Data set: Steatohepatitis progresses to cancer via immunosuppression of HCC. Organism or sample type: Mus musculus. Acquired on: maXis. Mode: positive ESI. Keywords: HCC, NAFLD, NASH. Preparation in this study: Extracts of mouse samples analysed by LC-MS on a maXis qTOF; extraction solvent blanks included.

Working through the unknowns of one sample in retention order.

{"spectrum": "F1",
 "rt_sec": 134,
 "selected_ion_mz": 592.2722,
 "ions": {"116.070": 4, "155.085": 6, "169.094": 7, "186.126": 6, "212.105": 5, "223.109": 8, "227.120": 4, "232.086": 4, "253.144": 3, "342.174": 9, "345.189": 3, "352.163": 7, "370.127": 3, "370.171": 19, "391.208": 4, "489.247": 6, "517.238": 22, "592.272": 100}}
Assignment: Mass differences fit C2H5NO2 to 517.238. Fragments with one fitting formula: 116.070 C5H10NO2+. No confident formula. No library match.

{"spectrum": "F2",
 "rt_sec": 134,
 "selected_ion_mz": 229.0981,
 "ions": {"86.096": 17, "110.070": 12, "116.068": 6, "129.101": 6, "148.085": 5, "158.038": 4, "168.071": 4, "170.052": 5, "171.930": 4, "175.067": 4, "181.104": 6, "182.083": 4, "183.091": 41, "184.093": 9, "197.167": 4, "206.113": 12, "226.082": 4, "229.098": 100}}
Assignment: Ion formula C13H13N2O2+; adduct and structure open. This scan alone may not settle the call.

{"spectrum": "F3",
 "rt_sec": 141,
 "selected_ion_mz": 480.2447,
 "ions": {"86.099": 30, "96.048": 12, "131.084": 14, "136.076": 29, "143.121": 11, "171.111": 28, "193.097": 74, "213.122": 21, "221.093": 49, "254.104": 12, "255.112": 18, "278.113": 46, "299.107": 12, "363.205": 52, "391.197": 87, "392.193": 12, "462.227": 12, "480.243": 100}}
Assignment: Best ion formula, uncertain: C22H34N5O7+. This scan alone may not settle the call.
Annotated peaks: 480.243 = C22H34N5O7+ precursor; 392.193 = C18H26N5O5+ (C4H8O2 lost); 391.197 = C19H27N4O5+ (C3H7NO2 lost); 278.113 = C13H16N3O4+; 255.112 = C15H15N2O2+; 221.093 = C11H13N2O3+; 213.122 = C10H17N2O3+; 193.097 = C10H13N2O2+; 136.076 = C8H10NO+; 131.084 = C10H11+
